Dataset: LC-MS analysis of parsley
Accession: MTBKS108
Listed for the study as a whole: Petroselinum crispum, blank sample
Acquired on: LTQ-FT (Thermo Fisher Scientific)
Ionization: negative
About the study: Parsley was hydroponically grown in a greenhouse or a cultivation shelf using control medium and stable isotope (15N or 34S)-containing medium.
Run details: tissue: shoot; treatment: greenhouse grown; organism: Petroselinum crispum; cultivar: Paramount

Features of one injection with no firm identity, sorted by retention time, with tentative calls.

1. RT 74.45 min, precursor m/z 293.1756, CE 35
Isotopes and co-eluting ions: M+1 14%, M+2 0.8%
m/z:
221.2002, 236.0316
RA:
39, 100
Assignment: Tentative composition C17H25O4-. Some main peaks are unassigned, so the spectrum may be mixed.

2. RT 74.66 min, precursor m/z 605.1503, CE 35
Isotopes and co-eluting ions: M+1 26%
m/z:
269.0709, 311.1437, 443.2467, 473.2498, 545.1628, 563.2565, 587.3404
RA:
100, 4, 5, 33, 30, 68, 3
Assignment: Tentative composition C28H29O15-. A better scan would help confirm this. Some main peaks are unassigned, so the spectrum may be mixed.

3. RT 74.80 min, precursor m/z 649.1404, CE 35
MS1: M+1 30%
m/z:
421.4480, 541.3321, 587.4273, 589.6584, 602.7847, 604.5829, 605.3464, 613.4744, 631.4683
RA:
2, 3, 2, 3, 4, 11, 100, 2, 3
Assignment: Tentative composition C29H29O17-. A better scan would help confirm this. Some main peaks are unassigned, so the spectrum may be mixed.

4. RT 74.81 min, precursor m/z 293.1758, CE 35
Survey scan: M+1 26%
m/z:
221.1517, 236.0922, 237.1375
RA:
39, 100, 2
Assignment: Tentative composition C17H25O4-. Some main peaks are unassigned, so the spectrum may be mixed.

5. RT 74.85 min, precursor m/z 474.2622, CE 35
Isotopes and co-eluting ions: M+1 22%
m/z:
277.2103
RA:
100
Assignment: A weak lead: LPE 18:3, C23H42NO7P, [M-H]-. A better scan would help confirm this. (p = 0.66)

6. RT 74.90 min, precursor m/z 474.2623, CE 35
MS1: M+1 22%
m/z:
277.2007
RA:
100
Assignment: Tentative composition C23H41NO7P-. A better scan would help confirm this.

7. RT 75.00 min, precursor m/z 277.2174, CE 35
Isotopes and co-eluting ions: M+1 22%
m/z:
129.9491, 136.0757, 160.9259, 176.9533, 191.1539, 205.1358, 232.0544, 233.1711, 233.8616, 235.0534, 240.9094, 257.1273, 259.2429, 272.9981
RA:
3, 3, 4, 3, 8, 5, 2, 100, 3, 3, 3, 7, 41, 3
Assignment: Tentative composition C18H29O2-. Some main peaks are unassigned, so the spectrum may be mixed.

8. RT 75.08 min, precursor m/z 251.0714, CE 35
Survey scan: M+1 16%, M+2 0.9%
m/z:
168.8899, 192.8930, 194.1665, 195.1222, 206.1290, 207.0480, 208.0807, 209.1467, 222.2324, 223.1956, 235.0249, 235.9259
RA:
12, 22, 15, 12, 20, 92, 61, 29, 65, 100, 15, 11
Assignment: Tentative composition C16H11O3-. A better scan would help confirm this.

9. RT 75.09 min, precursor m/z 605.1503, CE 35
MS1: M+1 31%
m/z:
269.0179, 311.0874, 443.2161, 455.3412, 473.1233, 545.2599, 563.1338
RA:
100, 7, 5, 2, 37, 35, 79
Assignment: Tentative composition C28H29O15-. A better scan would help confirm this. Some main peaks are unassigned, so the spectrum may be mixed.

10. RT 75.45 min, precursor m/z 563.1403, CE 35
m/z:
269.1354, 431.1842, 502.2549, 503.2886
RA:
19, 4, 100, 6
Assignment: Tentative composition C26H27O14-. A better scan would help confirm this. Some main peaks are unassigned, so the spectrum may be mixed. The spectrum may be mixed.

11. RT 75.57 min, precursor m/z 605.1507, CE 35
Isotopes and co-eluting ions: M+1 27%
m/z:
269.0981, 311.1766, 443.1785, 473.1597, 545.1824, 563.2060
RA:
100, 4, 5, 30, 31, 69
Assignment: Tentative composition C28H29O15-. A better scan would help confirm this. Some main peaks are unassigned, so the spectrum may be mixed.

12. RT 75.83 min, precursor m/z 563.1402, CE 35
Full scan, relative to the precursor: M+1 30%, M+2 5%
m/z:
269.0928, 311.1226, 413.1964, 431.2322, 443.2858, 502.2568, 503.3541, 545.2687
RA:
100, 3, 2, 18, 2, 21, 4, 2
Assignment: Tentative composition C26H27O14-. A better scan would help confirm this. Some main peaks are unassigned, so the spectrum may be mixed.

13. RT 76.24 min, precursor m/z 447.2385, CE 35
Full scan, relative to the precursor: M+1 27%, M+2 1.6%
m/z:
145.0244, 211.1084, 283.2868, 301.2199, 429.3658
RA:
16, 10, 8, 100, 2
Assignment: Tentative composition C25H35O7-. A better scan would help confirm this.

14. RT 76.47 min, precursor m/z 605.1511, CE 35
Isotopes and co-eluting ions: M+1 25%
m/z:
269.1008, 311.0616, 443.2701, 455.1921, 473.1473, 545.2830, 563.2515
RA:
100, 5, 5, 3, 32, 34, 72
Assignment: Tentative composition C28H29O15-. A better scan would help confirm this.

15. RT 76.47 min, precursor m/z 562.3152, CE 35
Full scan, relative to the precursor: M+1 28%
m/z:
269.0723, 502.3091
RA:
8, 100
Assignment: Tentative composition C27H49NO9P-. A better scan would help confirm this.

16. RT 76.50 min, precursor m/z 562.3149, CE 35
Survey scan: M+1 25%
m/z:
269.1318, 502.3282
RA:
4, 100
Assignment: Tentative composition C27H49NO9P-. A better scan would help confirm this. (p = 0.78).
Peak assignments: 269.1318 C14H22O3P-

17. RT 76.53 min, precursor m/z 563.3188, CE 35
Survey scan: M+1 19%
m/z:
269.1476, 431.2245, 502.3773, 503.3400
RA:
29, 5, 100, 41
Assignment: Tentative composition C27H49NO9P-. What was isolated is the M+1 isotope of that ion.

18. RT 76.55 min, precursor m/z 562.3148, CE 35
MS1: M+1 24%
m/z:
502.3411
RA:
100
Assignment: Tentative composition C27H49NO9P-. A better scan would help confirm this.

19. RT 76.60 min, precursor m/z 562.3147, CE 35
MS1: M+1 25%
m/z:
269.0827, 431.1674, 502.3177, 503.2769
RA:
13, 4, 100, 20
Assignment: Tentative composition C27H49NO9P-. A better scan would help confirm this.

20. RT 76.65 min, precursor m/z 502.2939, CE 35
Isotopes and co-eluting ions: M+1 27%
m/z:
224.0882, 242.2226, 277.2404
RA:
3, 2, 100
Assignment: Tentative composition C25H45NO7P-. This ion alone may not settle the call. (p = 0.56).
Peak assignments: 277.2404 C18H31NO-•

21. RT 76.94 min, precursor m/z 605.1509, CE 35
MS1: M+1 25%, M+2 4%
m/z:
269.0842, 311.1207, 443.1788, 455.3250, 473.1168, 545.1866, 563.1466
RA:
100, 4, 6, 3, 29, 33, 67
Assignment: Tentative composition C28H29O15-. A better scan would help confirm this. Some main peaks are unassigned, so the spectrum may be mixed.

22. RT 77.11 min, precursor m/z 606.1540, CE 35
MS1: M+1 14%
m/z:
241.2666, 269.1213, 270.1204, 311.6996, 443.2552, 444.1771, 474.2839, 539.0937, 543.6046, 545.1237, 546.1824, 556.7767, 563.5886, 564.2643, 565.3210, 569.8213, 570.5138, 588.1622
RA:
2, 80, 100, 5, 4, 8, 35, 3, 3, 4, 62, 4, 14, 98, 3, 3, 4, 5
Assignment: Tentative composition C28H29O15-. What was isolated is the M+1 isotope of that ion.

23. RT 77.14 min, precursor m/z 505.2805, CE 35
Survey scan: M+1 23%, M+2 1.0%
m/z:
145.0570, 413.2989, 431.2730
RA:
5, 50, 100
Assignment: Tentative composition C28H41O8-. A better scan would help confirm this. Some main peaks are unassigned, so the spectrum may be mixed.

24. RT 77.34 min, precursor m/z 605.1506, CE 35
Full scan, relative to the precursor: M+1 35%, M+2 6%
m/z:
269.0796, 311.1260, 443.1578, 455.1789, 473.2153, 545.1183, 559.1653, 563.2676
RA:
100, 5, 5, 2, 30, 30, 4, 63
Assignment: Tentative composition C28H29O15-. A better scan would help confirm this. Some main peaks are unassigned, so the spectrum may be mixed.

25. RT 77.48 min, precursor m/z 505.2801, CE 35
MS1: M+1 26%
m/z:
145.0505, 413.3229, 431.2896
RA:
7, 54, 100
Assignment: Tentative composition C28H41O8-. A better scan would help confirm this. Some main peaks are unassigned, so the spectrum may be mixed.
